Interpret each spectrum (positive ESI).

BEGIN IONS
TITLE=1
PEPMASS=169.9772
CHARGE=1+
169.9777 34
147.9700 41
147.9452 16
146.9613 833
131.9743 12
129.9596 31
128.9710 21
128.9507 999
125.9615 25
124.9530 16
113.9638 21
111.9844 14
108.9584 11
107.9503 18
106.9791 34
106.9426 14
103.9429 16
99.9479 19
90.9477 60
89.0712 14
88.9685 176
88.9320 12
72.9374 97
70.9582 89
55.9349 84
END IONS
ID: Likely inorganic or metal-containing ion. Confidence 0.80. Elutes at 408 s.

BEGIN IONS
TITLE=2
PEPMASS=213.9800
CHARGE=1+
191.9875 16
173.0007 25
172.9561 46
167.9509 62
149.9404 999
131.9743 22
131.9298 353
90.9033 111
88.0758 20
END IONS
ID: Likely inorganic or metal-containing ion. Confidence 0.80. Elutes at 409 s.

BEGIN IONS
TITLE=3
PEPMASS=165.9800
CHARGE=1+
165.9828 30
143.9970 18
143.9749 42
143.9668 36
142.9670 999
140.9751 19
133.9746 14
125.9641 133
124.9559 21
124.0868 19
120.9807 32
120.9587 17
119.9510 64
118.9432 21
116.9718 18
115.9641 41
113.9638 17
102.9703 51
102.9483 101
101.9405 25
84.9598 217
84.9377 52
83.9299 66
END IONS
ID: Likely inorganic or metal-containing ion. Confidence 0.80. Elutes at 410 s.

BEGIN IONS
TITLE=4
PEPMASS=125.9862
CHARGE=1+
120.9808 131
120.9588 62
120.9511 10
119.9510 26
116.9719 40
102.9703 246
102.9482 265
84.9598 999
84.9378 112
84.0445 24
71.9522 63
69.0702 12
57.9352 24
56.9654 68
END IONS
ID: Likely inorganic or metal-containing ion. Confidence 0.80. Elutes at 413 s.

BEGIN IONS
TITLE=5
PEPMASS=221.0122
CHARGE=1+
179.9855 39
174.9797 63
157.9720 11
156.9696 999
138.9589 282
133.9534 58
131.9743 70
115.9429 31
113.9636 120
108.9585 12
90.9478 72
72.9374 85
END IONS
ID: Likely inorganic or metal-containing ion. Confidence 0.80. Elutes at 414 s.

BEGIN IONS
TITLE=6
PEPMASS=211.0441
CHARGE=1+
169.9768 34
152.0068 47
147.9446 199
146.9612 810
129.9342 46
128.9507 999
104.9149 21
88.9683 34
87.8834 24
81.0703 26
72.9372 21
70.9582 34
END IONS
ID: Likely inorganic or metal-containing ion. Confidence 0.80. Elutes at 417 s.

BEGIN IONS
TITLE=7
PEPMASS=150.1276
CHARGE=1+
150.1277 999 precursor
132.1019 22
123.0798 19
122.0961 22 C8H12N+ (C2H4 lost)
121.0886 38 C8H11N+•
113.9635 35
109.1014 37 C8H13+ (C2H3N lost)
107.0853 39 C8H11+ (C2H5N lost)
95.0854 111 C7H11+ (C3H5N lost)
93.0698 23 C7H9+ (C3H7N lost)
90.9033 80
87.0041 121
86.9728 34
81.0699 23 C6H9+ (C4H7N lost)
67.9351 17
67.0546 35 C5H7+ (C5H9N lost)
END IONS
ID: Ion formula C10H16N+; adduct and structure open. Confidence 0.96. Elutes at 418 s.

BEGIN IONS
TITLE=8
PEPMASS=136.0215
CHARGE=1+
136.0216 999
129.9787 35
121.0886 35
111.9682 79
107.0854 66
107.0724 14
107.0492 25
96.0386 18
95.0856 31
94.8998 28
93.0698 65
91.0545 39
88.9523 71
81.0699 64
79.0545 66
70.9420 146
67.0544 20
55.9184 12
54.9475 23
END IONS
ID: Unassigned. Elutes at 419 s.

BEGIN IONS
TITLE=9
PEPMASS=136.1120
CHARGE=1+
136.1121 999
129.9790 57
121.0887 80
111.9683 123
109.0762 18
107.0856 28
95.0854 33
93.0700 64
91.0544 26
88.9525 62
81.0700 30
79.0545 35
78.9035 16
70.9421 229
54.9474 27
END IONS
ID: Ion formula C9H14N+; adduct and structure open. Elutes at 420 s.

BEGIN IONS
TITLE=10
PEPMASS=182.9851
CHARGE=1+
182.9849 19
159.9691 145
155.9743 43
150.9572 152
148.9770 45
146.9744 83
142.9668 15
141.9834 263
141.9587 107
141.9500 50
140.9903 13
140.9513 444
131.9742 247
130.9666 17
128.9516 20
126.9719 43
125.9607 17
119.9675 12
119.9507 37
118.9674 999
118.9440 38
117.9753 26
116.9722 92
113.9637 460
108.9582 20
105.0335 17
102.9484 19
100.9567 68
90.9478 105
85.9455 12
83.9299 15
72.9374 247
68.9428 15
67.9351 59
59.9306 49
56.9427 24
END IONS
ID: Likely inorganic or metal-containing ion. Confidence 0.80. Elutes at 422 s.

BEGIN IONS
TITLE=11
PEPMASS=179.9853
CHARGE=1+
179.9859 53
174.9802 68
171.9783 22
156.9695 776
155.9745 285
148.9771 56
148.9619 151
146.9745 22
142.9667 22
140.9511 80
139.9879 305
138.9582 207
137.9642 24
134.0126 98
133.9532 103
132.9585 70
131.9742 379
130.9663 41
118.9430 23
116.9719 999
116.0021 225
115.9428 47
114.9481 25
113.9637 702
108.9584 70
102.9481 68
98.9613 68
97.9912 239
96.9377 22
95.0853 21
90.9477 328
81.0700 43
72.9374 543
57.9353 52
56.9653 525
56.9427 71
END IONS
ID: Likely iron adduct ion: FeC5H6N3O+. Confidence 0.94. Elutes at 426 s.

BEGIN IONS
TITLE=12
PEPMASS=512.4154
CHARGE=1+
379.9146 68
323.0420 64
222.2016 59
218.2682 61
133.0859 413 C6H13O3+
89.0598 999 C4H9O2+
85.1013 232 C6H13+
71.0858 281 C5H11+
61.9662 45
57.0703 144 C4H9+
END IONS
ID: Tentatively Dodecylheptaglycol, CCCCCCCCCCCCOCCOCCOCCOCCOCCOCCOCCO or a related isomer (C26H54O8, [M+NH4]+). Likely class: Organooxygen compounds. Confidence 0.51. Elutes at 427 s.
Structure candidates for C26H54O8 [M+NH4]+, most likely first: Dodecylheptaglycol, CCCCCCCCCCCCOCCOCCOCCOCCOCCOCCOCCO, p=0.51 | not listed, p=0.49

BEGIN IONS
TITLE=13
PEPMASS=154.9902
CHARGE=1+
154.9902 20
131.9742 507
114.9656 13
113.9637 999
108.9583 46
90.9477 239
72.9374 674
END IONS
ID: Likely inorganic or metal-containing ion. Confidence 0.80. Elutes at 427 s.

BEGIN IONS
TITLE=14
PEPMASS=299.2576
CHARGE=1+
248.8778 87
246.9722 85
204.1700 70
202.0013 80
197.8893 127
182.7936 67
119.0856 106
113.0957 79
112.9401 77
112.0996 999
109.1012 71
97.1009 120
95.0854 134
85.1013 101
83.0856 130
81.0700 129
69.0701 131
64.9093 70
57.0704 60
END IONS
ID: Best ion formula, uncertain: C18H35O3+. Some main peaks are unassigned, so the spectrum may be mixed. Elutes at 427 s.

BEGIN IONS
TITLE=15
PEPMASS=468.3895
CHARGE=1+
451.3637 105 C24H51O7+ (NH3 lost)
283.1762 79
238.1616 66
177.1124 133
133.0858 365
89.0598 999
85.1014 239 C6H13+
77.0188 51
73.0652 74 C4H9O+
71.0858 142 C5H11+
57.0703 290 C4H9+
END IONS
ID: Tentatively Hexaethylene glycol monododecyl ether, CCCCCCCCCCCCOCCOCCOCCOCCOCCOCCO or a related isomer (C24H50O7, [M+NH4]+). Confidence 0.56. Elutes at 428 s.
Structure candidates for C24H50O7 [M+NH4]+, most likely first: Hexaethylene glycol monododecyl ether, CCCCCCCCCCCCOCCOCCOCCOCCOCCOCCO, p=0.56 | not listed, p=0.44

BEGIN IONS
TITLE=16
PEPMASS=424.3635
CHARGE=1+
382.8484 54
362.1596 60
356.9334 66
239.1497 92 C10H23O6+ (C12H27N lost)
207.1015 61
170.0750 59
133.0860 396
109.9242 54
89.0598 999
85.1014 70 C6H13+
71.0858 130 C5H11+
57.0703 253 C4H9+
END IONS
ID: Tentatively Laureth-5, CCCCCCCCCCCCOCCOCCOCCOCCOCCO or a related isomer (C22H46O6, [M+NH4]+). Confidence 0.66. Elutes at 429 s.
Structure candidates for C22H46O6 [M+NH4]+, most likely first: Laureth-5, CCCCCCCCCCCCOCCOCCOCCOCCOCCO, p=0.66 | CCCCCC(C)CCCCCOCCOCCOCCOCCOCCO, p=0.07 | CCCCCCCCC(C)CCOCCOCCOCCOCCOCCO, p=0.06 | CCCCCCC(C)CCCCOCCOCCOCCOCCOCCO, p=0.03 | not listed, p=0.18

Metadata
Organism or sample type: Rattus norvegicus
Acquired on: Q Exactive
Preparation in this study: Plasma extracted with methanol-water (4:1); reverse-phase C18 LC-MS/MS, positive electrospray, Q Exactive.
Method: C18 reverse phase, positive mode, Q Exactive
Treatment: prebiotic diet
Time: day 60
Latitude and longitude as deposited: 40.10 N, 102.50 W
Light cycle: circadian disruption
Material: blood plasma
Extract: methanol-water (4:1)
Strain: Sprague-Dawley
Data set: ONR Primary - Rat - plasma
